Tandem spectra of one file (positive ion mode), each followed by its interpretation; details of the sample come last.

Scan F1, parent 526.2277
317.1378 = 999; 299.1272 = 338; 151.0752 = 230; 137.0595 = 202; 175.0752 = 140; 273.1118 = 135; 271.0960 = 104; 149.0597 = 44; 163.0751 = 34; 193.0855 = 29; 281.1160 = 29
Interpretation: Tentatively 4,7'-Epoxy-3'-methoxy-4',5,9,9'-lignanetetrol 9'-glucoside, COc1cc(C2Oc3c(O)cc(CCCO)cc3C2COC2OC(CO)C(O)C(O)C2O)ccc1O or a related isomer (C25H32O11, [M+NH4]+). Likely class: 2-arylbenzofuran flavonoids. (p = 0.52). Elutes at 4.0 min.
Ranked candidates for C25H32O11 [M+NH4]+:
- 4,7'-Epoxy-3'-methoxy-4',5,9,9'-lignanetetrol 9'-glucoside, COc1cc(C2Oc3c(O)cc(CCCO)cc3C2COC2OC(CO)C(O)C(O)C2O)ccc1O: 0.28
- Massonianoside D, COc1cc(C2Oc3c(O)cc(CCCO)cc3C2CO)ccc1OC1OC(CO)C(O)C(O)C1O: 0.04
- other: 0.68
Fragment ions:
- 317.1378 C18H21O5+
- 299.1272 C18H19O4+
- 273.1118 C16H17O4+
- 271.0960 C16H15O4+
- 175.0752 C11H11O2+
- 151.0752 C9H11O2+
- 149.0597 C9H9O2+
- 137.0595 C8H9O2+

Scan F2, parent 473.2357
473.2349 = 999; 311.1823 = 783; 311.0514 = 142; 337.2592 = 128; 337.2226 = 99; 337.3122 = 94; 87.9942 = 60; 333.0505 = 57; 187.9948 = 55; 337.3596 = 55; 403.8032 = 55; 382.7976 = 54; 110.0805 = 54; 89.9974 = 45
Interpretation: Likely formula C21H38O10 ([M+Na]+, ion C21H38NaO10+). This scan alone may not settle the call. (p = 0.92). Elutes at 4.1 min.
Fragment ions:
- 473.2349 precursor
- 337.2592 C17H37O6+
- 337.2226 C16H33O7+
- 311.1823 C15H28NaO5+

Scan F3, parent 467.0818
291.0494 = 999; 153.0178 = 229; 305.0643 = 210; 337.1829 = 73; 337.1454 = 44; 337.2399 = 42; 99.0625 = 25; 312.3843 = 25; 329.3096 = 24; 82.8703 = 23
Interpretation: Ion formula C20H19O13+; adduct and structure open. This scan alone may not settle the call. (p = 0.92). Elutes at 4.2 min.
Ranked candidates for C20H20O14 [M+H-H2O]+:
- O=C(OCC1OC(OC(=O)c2cc(O)c(O)c(O)c2)C(O)C(O)C1O)c1cc(O)c(O)c(O)c1: 0.30
- Hamamelitannin, O=C(OCC1OC(O)C(O)(COC(=O)c2cc(O)c(O)c(O)c2)C1O)c1cc(O)c(O)c(O)c1: 0.08
- other: 0.62
Fragment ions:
- 305.0643 C15H13O7+
- 291.0494 C14H11O7+
- 153.0178 C7H5O4+

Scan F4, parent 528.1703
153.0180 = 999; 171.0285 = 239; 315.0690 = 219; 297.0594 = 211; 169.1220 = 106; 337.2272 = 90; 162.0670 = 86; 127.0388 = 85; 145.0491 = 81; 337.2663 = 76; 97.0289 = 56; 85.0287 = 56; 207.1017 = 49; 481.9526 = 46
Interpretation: Tentatively COc1cc(C2OC3C(OC2CO)OC(COC(=O)c2cc(O)c(O)c(O)c2)C(O)C3O)ccc1O or a related isomer (C23H26O13, [M+NH4]+). (p = 0.50). Elutes at 4.2 min.
Ranked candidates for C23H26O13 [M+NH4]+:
- COc1cc(C2OC3C(OC2CO)OC(COC(=O)c2cc(O)c(O)c(O)c2)C(O)C3O)ccc1O: 0.08
- COc1cc(C2OC3C(OC2COC(=O)c2cc(O)c(O)c(O)c2)OC(CO)C(O)C3O)ccc1O: 0.03
- other: 0.89
Fragment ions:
- 297.0594 C13H13O8+
- 207.1017 C12H15O3+
- 171.0285 C7H7O5+
- 169.1220 C10H17O2+
- 153.0180 C7H5O4+
- 145.0491 C6H9O4+
- 127.0388 C6H7O3+
- 97.0289 C5H5O2+
- 85.0287 C4H5O2+

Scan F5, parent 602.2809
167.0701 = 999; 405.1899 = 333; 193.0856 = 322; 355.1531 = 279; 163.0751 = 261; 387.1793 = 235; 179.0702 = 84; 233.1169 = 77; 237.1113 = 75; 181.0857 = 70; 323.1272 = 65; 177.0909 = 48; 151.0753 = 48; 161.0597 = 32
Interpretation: Tentatively COc1cc(CC(CO)C(COC2OC(CO)C(O)C(O)C2O)Cc2cc(OC)c(O)c(OC)c2)cc(OC)c1O or a related isomer (C28H40O13, [M+NH4]+). Likely class: Lignan glycosides. (p = 0.51). Elutes at 4.2 min.
Ranked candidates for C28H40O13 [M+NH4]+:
- COc1cc(CC(CO)C(COC2OC(CO)C(O)C(O)C2O)Cc2cc(OC)c(O)c(OC)c2)cc(OC)c1O: 0.23
- COCC(Cc1cc(OC)c(O)c(OC)c1)C(COC1OC(CO)C(O)C(O)C1O)Cc1cc(O)c(O)c(OC)c1: 0.04
- COc1cc(CC(CO)C(CO)Cc2cc(OC)c(OC3OC(CO)C(O)C(O)C3O)c(OC)c2)cc(OC)c1O: 0.03
- other: 0.70
Fragment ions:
- 405.1899 C22H29O7+
- 323.1272 C20H19O4+
- 237.1113 C13H17O4+
- 233.1169 C14H17O3+
- 193.0856 C11H13O3+
- 181.0857 C10H13O3+
- 179.0702 C10H11O3+
- 177.0909 C11H13O2+
- 167.0701 C9H11O3+
- 163.0751 C10H11O2+
- 151.0753 C9H11O2+

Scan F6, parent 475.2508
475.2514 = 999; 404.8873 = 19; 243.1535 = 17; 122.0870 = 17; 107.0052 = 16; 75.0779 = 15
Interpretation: Tentative composition C21H40NaO10+. This ion alone may not settle the call. Elutes at 4.3 min.

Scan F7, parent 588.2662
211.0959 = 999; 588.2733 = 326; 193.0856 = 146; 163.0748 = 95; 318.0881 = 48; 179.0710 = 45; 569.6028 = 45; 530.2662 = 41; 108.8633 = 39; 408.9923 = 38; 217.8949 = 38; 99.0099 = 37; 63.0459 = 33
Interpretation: Tentatively COc1cc(C(O)C(CO)Oc2c(OC)cc(CCCO)cc2OC)ccc1OC1OC(CO)C(O)C(O)C1O or a related isomer (C27H38O13, [M+NH4]+). Likely class: Lignan glycosides. (p = 0.51). Elutes at 4.3 min.
Fragment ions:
- 211.0959 C11H15O4+
- 193.0856 C11H13O3+
- 179.0710 C10H11O3+
- 163.0748 C10H11O2+

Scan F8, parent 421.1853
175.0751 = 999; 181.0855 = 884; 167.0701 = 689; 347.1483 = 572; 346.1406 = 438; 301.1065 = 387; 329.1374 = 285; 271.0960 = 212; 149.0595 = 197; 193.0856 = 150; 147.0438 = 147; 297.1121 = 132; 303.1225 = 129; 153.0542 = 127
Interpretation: Likely formula C22H28O8 ([M+H]+, ion C22H29O8+). (p = 0.84). Elutes at 4.4 min.
Fragment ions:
- 347.1483 C19H23O6+ (loss of C3H6O2)
- 346.1406 C19H22O6+•
- 329.1374 C19H21O5+ (loss of C3H8O3)
- 303.1225 C17H19O5+
- 301.1065 C17H17O5+
- 271.0960 C16H15O4+
- 193.0856 C11H13O3+
- 181.0855 C10H13O3+
- 175.0751 C11H11O2+
- 167.0701 C9H11O3+
- 153.0542 C8H9O3+
- 149.0595 C9H9O2+
- 147.0438 C9H7O2+

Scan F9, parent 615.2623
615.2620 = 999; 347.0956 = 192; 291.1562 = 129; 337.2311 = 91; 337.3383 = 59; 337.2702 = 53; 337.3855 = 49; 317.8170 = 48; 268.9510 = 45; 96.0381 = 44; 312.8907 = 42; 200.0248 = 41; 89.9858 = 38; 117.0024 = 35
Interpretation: Tentative composition C27H44NaO14+. Elutes at 4.5 min.

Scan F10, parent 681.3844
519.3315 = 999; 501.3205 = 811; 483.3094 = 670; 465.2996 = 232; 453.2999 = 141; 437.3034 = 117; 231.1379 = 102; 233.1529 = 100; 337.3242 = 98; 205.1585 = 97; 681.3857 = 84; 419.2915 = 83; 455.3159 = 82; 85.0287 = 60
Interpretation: Tentatively CC1(C)CCC2(C(=O)OC3OC(CO)C(O)C(O)C3O)CCC3(C)C(=CC(=O)C4C5(C)CC(O)C(O)C(C)(CO)C5CCC43C)C2C1O or a related isomer (C36H56O12, [M+H]+). (p = 0.51). Elutes at 4.5 min.
Ranked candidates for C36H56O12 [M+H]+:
- CC1(C)CCC2(C(=O)OC3OC(CO)C(O)C(O)C3O)CCC3(C)C(=CC(=O)C4C5(C)CC(O)C(O)C(C)(CO)C5CCC43C)C2C1O: 0.28
- Suavissimoside R1, CC1CCC2(C(=O)OC3OC(CO)C(O)C(O)C3O)CCC3(C)C(=CCC4C5(C)CC(O)C(O)C(C)(C(=O)O)C5CCC43C)C2C1(C)O: 0.04
- other: 0.68
Fragment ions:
- 681.3857 precursor
- 519.3315 C30H47O7+
- 501.3205 C30H45O6+
- 483.3094 C30H43O5+
- 455.3159 C29H43O4+
- 453.2999 C29H41O4+
- 437.3034 C29H41O3+
- 233.1529 C15H21O2+
- 231.1379 C15H19O2+
- 205.1585 C14H21O+
- 85.0287 C4H5O2+

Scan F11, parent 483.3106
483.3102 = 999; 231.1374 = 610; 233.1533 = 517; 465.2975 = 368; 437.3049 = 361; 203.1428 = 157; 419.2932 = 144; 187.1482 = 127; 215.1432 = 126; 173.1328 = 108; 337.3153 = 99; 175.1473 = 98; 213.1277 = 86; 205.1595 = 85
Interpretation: Tentative composition C30H43O5+. This ion alone may not settle the call. (p = 0.86). Elutes at 4.6 min.
Fragment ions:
- 483.3102 precursor
- 437.3049 C29H41O3+ (loss of CH2O2)
- 419.2932 C29H39O2+ (loss of CH2O2 + H2O)
- 233.1533 C15H21O2+
- 231.1374 C15H19O2+
- 215.1432 C15H19O+
- 213.1277 C15H17O+
- 205.1595 C14H21O+
- 203.1428 C14H19O+
- 187.1482 C14H19+
- 173.1328 C13H17+

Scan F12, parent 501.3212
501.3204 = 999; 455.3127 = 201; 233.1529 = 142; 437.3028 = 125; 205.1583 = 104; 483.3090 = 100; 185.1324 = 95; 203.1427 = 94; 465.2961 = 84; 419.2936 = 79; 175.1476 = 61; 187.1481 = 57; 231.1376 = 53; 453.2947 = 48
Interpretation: Ion formula C30H45O6+; adduct and structure open. (p = 0.97). Elutes at 4.6 min.
Fragment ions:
- 501.3204 precursor
- 483.3090 C30H43O5+ (loss of H2O)
- 419.2936 C29H39O2+ (loss of CH6O4)
- 233.1529 C15H21O2+
- 231.1376 C15H19O2+
- 205.1583 C14H21O+
- 203.1427 C14H19O+
- 187.1481 C14H19+
- 185.1324 C14H17+
- 175.1476 C13H19+

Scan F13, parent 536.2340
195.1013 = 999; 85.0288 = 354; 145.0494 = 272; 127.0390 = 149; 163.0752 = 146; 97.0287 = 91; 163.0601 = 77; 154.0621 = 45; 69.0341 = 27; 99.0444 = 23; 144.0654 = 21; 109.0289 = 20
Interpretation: Tentatively C=CCc1cc(OC)c(OC2OC(COC3OC(CO)C(O)C(O)C3O)C(O)C(O)C2O)c(OC)c1 or a related isomer (C23H34O13, [M+NH4]+). (p = 0.52). Elutes at 4.6 min.
Ranked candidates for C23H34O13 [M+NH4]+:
- C=CCc1cc(OC)c(OC2OC(COC3OC(CO)C(O)C(O)C3O)C(O)C(O)C2O)c(OC)c1: 0.23
- other: 0.77
Fragment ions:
- 195.1013 C11H15O3+
- 163.0752 C10H11O2+
- 163.0601 C6H11O5+
- 145.0494 C6H9O4+
- 127.0390 C6H7O3+
- 97.0287 C5H5O2+
- 85.0288 C4H5O2+

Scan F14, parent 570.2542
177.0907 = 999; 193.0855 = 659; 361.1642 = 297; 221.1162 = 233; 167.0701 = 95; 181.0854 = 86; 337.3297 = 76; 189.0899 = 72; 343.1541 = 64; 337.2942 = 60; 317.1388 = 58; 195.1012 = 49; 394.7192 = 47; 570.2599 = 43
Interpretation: Tentatively COc1cc(C2Oc3c(OC)cc(CCCO)cc3C2COC2OC(CO)C(O)C(O)C2O)cc(OC)c1O or a related isomer (C27H36O12, [M+NH4]+). Likely class: 2-arylbenzofuran flavonoids. (p = 0.52). Elutes at 4.7 min.
Ranked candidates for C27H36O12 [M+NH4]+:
- COc1cc(C2Oc3c(OC)cc(CCCO)cc3C2COC2OC(CO)C(O)C(O)C2O)cc(OC)c1O: 0.25
- other: 0.75
Fragment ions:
- 570.2599 precursor
- 361.1642 C20H25O6+
- 343.1541 C20H23O5+
- 317.1388 C18H21O5+
- 195.1012 C11H15O3+
- 193.0855 C11H13O3+
- 181.0854 C10H13O3+
- 177.0907 C11H13O2+
- 167.0701 C9H11O3+

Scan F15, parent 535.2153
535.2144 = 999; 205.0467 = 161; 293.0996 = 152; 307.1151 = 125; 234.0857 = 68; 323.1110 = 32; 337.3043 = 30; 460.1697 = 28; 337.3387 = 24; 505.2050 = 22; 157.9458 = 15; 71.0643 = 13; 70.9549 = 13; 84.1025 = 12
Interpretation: Likely COc1cc(C(O)C(CO)Oc2c(OC)cc(CCCO)cc2OC)cc(OC)c1OC(CO)CO (C25H36O11, [M+Na]+). (p = 0.70). Elutes at 4.7 min.
Ranked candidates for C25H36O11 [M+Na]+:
- COc1cc(C(O)C(CO)Oc2c(OC)cc(CCCO)cc2OC)cc(OC)c1OC(CO)CO: 0.70
- other: 0.30
Fragment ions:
- 535.2144 precursor
- 505.2050 C24H34NaO10+ (loss of CH2O)
- 460.1697 C22H29NaO9+•
- 323.1110 C14H20NaO7+
- 307.1151 C14H20NaO6+
- 293.0996 C13H18NaO6+
- 234.0857 C11H15NaO4+•
- 205.0467 C9H10NaO4+

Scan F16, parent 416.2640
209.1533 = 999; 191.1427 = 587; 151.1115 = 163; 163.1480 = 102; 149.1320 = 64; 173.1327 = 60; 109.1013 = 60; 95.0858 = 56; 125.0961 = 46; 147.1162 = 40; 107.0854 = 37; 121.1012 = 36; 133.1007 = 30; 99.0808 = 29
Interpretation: Likely formula C21H34O7 ([M+NH4]+, ion C21H38NO7+). (p = 0.86). Elutes at 4.7 min.
Fragment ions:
- 209.1533 C13H21O2+
- 191.1427 C13H19O+
- 173.1327 C13H17+
- 163.1480 C12H19+
- 151.1115 C10H15O+
- 149.1320 C11H17+
- 147.1162 C11H15+
- 125.0961 C8H13O+
- 109.1013 C8H13+
- 95.0858 C7H11+

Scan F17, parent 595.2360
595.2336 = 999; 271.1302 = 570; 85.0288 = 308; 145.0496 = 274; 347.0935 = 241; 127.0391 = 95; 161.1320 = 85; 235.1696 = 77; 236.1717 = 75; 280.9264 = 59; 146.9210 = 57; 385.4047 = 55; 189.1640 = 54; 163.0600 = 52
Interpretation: Tentative composition C27H40NaO13+. (p = 0.80). Elutes at 4.8 min.
Fragment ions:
- 595.2336 precursor
- 347.0935 C12H20NaO10+
- 271.1302 C15H20NaO3+
- 235.1696 C15H23O2+
- 189.1640 C14H21+
- 163.0600 C6H11O5+
- 161.1320 C12H17+
- 145.0496 C6H9O4+
- 127.0391 C6H7O3+
- 85.0288 C4H5O2+

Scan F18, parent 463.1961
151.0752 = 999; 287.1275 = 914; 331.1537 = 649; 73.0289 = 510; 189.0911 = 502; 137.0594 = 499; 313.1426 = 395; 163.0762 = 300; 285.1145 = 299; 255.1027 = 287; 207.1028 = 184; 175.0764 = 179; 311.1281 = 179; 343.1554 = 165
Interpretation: Tentative composition C24H31O9+. (p = 0.81). Elutes at 4.9 min.
Fragment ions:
- 343.1554 C20H23O5+
- 331.1537 C19H23O5+
- 313.1426 C19H21O4+
- 311.1281 C19H19O4+
- 287.1275 C17H19O4+
- 255.1027 C16H15O3+
- 207.1028 C12H15O3+
- 189.0911 C12H13O2+
- 175.0764 C11H11O2+
- 163.0762 C10H11O2+
- 151.0752 C9H11O2+
- 137.0594 C8H9O2+
- 73.0289 C3H5O2+

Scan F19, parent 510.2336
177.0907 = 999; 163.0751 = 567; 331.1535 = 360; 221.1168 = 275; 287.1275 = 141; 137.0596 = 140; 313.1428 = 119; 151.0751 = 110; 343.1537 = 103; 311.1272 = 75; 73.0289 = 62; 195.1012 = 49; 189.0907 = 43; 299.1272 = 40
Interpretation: Tentatively COc1cc(C2Oc3c(OC)cc(CCCO)cc3C2COC2OCC(O)C(O)C2O)ccc1O or a related isomer (C25H32O10, [M+NH4]+). (p = 0.52). Elutes at 4.9 min.
Ranked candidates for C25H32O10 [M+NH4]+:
- COc1cc(C2Oc3c(OC)cc(CCCO)cc3C2COC2OCC(O)C(O)C2O)ccc1O: 0.37
- COc1cc(C2Oc3c(OC)cc(CCCO)cc3C2COC2OC(CO)C(O)C2O)ccc1O: 0.03
- COc1cc(C2Oc3c(OC)cc(CCCOC4OCC(O)C(O)C4O)cc3C2CO)ccc1O (in silico): 0.03
- other: 0.57
Fragment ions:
- 343.1537 C20H23O5+
- 331.1535 C19H23O5+
- 313.1428 C19H21O4+
- 299.1272 C18H19O4+
- 287.1275 C17H19O4+
- 221.1168 C13H17O3+
- 195.1012 C11H15O3+
- 189.0907 C12H13O2+
- 177.0907 C11H13O2+
- 163.0751 C10H11O2+
- 151.0751 C9H11O2+
- 137.0596 C8H9O2+
- 73.0289 C3H5O2+

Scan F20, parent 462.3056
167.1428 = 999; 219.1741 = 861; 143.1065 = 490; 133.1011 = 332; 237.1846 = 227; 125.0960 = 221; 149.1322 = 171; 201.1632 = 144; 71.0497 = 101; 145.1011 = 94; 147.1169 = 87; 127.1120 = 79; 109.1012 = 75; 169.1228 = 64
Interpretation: Likely formula C23H40O8 ([M+NH4]+, ion C23H44NO8+). (p = 0.81). Elutes at 5.2 min.
Fragment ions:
- 237.1846 C15H25O2+
- 219.1741 C15H23O+
- 201.1632 C15H21+
- 169.1228 C10H17O2+
- 167.1428 C11H19O+
- 149.1322 C11H17+
- 147.1169 C11H15+
- 145.1011 C11H13+
- 143.1065 C8H15O2+
- 133.1011 C10H13+
- 127.1120 C8H15O+
- 125.0960 C8H13O+
- 109.1012 C8H13+
- 71.0497 C4H7O+

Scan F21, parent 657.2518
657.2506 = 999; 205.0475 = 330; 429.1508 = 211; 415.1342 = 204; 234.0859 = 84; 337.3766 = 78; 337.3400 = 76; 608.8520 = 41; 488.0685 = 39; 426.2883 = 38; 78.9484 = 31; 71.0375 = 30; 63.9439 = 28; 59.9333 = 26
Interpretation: Tentative composition C32H42NaO13+. This scan alone may not settle the call. (p = 0.78). Elutes at 5.3 min.
Fragment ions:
- 657.2506 precursor
- 429.1508 C21H26NaO8+
- 234.0859 C11H15NaO4+•
- 205.0475 C9H10NaO4+

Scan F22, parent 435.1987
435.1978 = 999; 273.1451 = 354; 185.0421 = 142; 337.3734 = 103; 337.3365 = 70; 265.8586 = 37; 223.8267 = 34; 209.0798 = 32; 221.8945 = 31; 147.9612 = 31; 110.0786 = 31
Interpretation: Tentative composition C21H32NaO8+. (p = 0.83). Elutes at 5.4 min.
Ranked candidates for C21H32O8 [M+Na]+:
- C=C(C(=O)OC1OC(CO)C(O)C(O)C1O)C1CC(O)C(C)C2CCC(C)=CC12: 0.36
- other: 0.64
Fragment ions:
- 435.1978 precursor
- 273.1451 C15H22NaO3+
- 185.0421 C6H10NaO5+

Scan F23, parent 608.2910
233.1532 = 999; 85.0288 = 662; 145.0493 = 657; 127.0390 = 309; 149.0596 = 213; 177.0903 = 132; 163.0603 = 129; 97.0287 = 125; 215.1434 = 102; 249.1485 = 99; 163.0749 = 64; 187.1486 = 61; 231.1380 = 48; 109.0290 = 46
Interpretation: Likely formula C27H42O14 ([M+NH4]+, ion C27H46NO14+). (p = 0.74). Elutes at 5.5 min.
Ranked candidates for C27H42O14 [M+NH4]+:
- CC(C)c1cccc(C(C)C)c1OC(=O)OCCOC1OC(CO)C(OC2OC(CO)C(O)C(O)C2O)C(O)C1O: 0.14
- CC(C)c1cccc(C(C)C)c1OC(=O)OCCOC1C(O)C(CO)OC(OC2C(CO)OC(O)C(O)C2O)C1O: 0.04
- other: 0.82
Fragment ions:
- 249.1485 C15H21O3+
- 233.1532 C15H21O2+
- 231.1380 C15H19O2+
- 215.1434 C15H19O+
- 187.1486 C14H19+
- 177.0903 C11H13O2+
- 163.0749 C10H11O2+
- 163.0603 C6H11O5+
- 149.0596 C9H9O2+
- 145.0493 C6H9O4+
- 127.0390 C6H7O3+
- 109.0290 C6H5O2+
- 97.0287 C5H5O2+
- 85.0288 C4H5O2+

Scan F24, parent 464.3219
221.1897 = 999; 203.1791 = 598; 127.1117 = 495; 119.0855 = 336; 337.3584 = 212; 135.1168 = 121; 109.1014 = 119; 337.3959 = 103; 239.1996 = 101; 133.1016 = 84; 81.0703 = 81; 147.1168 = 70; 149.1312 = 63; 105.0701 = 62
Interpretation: Likely formula C23H42O8 ([M+NH4]+, ion C23H46NO8+). (p = 0.89). Elutes at 5.5 min.
Fragment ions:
- 239.1996 C15H27O2+
- 221.1897 C15H25O+
- 203.1791 C15H23+
- 147.1168 C11H15+
- 135.1168 C10H15+
- 133.1016 C10H13+
- 127.1117 C8H15O+
- 119.0855 C9H11+
- 109.1014 C8H13+
- 105.0701 C8H9+
- 81.0703 C6H9+

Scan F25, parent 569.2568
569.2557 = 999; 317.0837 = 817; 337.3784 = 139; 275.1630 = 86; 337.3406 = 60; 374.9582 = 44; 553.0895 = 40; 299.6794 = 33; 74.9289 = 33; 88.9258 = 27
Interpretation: Ion formula C26H42NaO12+; adduct and structure open. This scan alone may not settle the call. (p = 0.96). Elutes at 5.6 min.
Fragment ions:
- 569.2557 precursor
- 317.0837 C11H18NaO9+
- 275.1630 C15H24NaO3+

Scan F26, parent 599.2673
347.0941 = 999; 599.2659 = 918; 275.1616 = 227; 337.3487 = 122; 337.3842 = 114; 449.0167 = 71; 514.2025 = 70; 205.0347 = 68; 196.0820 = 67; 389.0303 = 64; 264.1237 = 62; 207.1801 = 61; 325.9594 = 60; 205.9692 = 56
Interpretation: Tentative composition C27H44NaO13+. (p = 0.88). Elutes at 5.7 min.
Fragment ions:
- 599.2659 precursor
- 347.0941 C12H20NaO10+
- 275.1616 C15H24NaO3+
- 205.0347 C7H9O7+

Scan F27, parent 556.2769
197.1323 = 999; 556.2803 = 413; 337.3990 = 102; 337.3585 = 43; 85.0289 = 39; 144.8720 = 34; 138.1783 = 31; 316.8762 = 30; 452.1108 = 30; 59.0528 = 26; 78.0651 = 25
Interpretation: Ranked ion formulas (unconfirmed): C27H42NO11+, score 0.10. Elutes at 5.8 min.

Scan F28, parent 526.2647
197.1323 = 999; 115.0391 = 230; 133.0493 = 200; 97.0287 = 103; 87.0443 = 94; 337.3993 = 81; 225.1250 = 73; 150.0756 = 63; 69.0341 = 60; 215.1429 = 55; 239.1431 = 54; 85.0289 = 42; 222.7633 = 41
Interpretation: Ranked ion formulas (unconfirmed): C26H40NO10+, score 0.84. Assuming C26H40NO10+: peaks explained: 239.1431 C17H19O+, 215.1429 C15H19O+, 197.1323 C15H17+, 150.0756 C5H12NO4+, 133.0493 C5H9O4+, 115.0391 C5H7O3+, 97.0287 C5H5O2+, 87.0443 C4H7O2+, 85.0289 C4H5O2+, 69.0341 C4H5O+. Elutes at 6.0 min.

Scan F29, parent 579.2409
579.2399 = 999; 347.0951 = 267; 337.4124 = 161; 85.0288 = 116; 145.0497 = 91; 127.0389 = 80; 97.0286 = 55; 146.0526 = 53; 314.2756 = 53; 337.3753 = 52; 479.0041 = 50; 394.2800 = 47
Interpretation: Tentative composition C27H40NaO12+. (p = 0.84). Elutes at 6.1 min.
Fragment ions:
- 579.2399 precursor
- 347.0951 C12H20NaO10+
- 145.0497 C6H9O4+
- 127.0389 C6H7O3+
- 97.0286 C5H5O2+
- 85.0288 C4H5O2+

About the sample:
Organism or sample type: Medinilla magnifica
Mass spectrometer: Orbitrap Fusion
This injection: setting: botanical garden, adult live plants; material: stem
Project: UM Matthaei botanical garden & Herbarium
Tags: Plant peptides
Repository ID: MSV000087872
